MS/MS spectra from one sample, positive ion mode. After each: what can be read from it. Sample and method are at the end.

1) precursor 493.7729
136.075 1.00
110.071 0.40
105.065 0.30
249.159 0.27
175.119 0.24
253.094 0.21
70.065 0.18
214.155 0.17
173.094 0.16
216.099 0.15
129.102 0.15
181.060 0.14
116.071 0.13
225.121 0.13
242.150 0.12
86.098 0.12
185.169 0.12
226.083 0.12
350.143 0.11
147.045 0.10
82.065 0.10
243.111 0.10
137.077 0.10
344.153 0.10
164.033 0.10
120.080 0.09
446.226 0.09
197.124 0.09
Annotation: By mass alone: 136.075 C8H10NO+, 120.080 C8H10N+, 116.071 C5H10NO2+, 110.071 C5H8N3+, 105.065 C3H9N2O2+, 82.065 C5H8N+, 70.065 C4H8N+. No confident formula. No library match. Observed at 2.8 min.

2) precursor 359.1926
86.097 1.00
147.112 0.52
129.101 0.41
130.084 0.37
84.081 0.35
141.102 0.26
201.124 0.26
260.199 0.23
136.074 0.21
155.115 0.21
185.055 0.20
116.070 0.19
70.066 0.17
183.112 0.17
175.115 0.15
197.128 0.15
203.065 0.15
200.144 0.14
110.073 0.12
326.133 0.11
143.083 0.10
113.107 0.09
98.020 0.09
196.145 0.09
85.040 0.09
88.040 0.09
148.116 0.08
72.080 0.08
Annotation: Likely formula C15H26N4O6 ([M+H]+, ion C15H27N4O6+). Class: Carboxylic acids and derivatives. A better scan would help confirm this. Observed at 2.7 min.
Annotated peaks: 201.124 = C9H17N2O3+; 200.144 = C14H18N+; 197.128 = C10H17N2O2+; 185.055 = C7H9N2O4+; 183.112 = C9H15N2O2+; 147.112 = C6H15N2O2+; 141.102 = C7H13N2O+; 136.074 = C6H8N4+•; 129.101 = C6H13N2O+; 116.070 = C5H10NO2+; 113.107 = C6H13N2+; 86.097 = C5H12N+; 85.040 = C3H5N2O+; 84.081 = C5H10N+; 72.080 = C4H10N+
Candidates for C15H26N4O6 [M+H]+, with the chance of each: CC(C)CC(NC(=O)CN)C(=O)N1CC(O)CC1C(=O)NCC(=O)O (in silico): 0.08; CCC(C)C(NC(=O)CN)C(=O)N1CC(O)CC1C(=O)NCC(=O)O (in silico): 0.03; other: 0.89

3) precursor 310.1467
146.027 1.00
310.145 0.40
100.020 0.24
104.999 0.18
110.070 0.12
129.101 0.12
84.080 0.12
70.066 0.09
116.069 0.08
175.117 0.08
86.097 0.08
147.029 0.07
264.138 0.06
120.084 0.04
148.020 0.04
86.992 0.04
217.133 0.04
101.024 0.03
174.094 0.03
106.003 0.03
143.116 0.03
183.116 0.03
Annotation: By mass alone: 86.097 C5H12N+, 84.080 C5H10N+, 70.066 C4H8N+. No confident formula. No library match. Observed at 2.7 min.

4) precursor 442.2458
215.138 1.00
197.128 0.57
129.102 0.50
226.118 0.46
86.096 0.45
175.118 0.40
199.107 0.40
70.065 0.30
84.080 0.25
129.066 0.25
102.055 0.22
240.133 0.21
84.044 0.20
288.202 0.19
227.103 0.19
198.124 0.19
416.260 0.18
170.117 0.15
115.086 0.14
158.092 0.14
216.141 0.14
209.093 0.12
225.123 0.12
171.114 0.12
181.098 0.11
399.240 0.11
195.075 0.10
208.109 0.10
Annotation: Losses from the precursor: HNCO to 399.240. By mass alone: 170.117 C9H16NO2+, 158.092 C6H12N3O2+, 129.102 C6H13N2O+, 129.066 C5H9N2O2+, 115.086 C5H11N2O+, 102.055 C4H8NO2+, 86.096 C5H12N+, 84.080 C5H10N+, 84.044 C4H6NO+, 70.065 C4H8N+. No confident formula. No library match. Observed at 2.8 min.

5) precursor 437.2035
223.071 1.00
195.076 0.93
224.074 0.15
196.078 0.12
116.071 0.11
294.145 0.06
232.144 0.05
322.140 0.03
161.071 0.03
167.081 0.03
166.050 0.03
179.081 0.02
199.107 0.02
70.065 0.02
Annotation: Ion formula probably C20H29N4O7+. Observed at 2.8 min.
Annotated peaks: 294.145 = C14H20N3O4+; 232.144 = C13H18N3O+; 223.071 = C10H11N2O4+; 195.076 = C9H11N2O3+; 116.071 = C5H10NO2+

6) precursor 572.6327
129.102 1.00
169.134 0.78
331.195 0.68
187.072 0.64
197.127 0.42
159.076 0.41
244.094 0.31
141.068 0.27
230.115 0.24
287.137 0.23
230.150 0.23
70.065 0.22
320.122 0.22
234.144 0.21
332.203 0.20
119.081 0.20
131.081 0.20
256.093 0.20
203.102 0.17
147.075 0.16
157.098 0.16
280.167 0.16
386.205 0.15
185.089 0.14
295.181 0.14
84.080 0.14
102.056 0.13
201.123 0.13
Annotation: By mass alone: 159.076 C6H11N2O3+, 131.081 C5H11N2O2+, 119.081 C4H11N2O2+, 84.080 C5H10N+, 70.065 C4H8N+. No confident formula. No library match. Observed at 2.8 min.

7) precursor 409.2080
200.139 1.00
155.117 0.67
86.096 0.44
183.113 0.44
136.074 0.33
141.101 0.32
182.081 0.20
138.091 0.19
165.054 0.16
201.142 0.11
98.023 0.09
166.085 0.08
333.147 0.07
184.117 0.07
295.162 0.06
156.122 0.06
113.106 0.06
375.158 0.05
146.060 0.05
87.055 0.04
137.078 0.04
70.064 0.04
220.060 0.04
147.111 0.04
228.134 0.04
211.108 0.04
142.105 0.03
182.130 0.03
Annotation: Tentatively Asn-Leu-Tyr, CC(C)CC(NC(=O)C(N)CC(N)=O)C(=O)NC(Cc1ccc(O)cc1)C(=O)O or a related isomer (C19H28N4O6, [M+H]+). Observed at 2.8 min.
Annotated peaks: 220.060 = C11H10NO4+; 200.139 = C9H18N3O2+; 183.113 = C9H15N2O2+; 182.081 = C9H12NO3+; 166.085 = C9H12NO2+; 165.054 = C9H9O3+; 155.117 = C8H15N2O+; 146.060 = C9H8NO+; 141.101 = C7H13N2O+; 138.091 = C8H12NO+; 136.074 = C8H10NO+; 113.106 = C6H13N2+; 98.023 = C4H4NO2+; 87.055 = C3H7N2O+; 86.096 = C5H12N+; 70.064 = C4H8N+
Candidates for C19H28N4O6 [M+H]+, with the chance of each: Asn-Leu-Tyr, CC(C)CC(NC(=O)C(N)CC(N)=O)C(=O)NC(Cc1ccc(O)cc1)C(=O)O: 0.42; Asn-Ile-Tyr, CCC(C)C(NC(=O)C(N)CC(N)=O)C(=O)NC(Cc1ccc(O)cc1)C(=O)O: 0.10; other: 0.48

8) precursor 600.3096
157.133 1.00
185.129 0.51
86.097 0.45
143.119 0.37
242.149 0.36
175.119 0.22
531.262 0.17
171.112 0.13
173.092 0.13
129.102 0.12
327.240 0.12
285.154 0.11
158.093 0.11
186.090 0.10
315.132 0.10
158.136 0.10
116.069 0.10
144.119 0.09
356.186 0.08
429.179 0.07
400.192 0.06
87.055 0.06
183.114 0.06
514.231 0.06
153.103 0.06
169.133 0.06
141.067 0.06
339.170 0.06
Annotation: By mass alone: 173.092 C7H13N2O3+, 171.112 C8H15N2O2+, 169.133 C9H17N2O+, 157.133 C8H17N2O+, 153.103 C8H13N2O+, 129.102 C6H13N2O+, 87.055 C3H7N2O+, 86.097 C5H12N+. No confident formula. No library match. Observed at 2.8 min.

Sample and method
Source: Acinonyx jubatus
Acquired on: maXis
Method: C18 positive ESI maXis
Time: Day 23
Material: feces
Health: unhealthy
Title: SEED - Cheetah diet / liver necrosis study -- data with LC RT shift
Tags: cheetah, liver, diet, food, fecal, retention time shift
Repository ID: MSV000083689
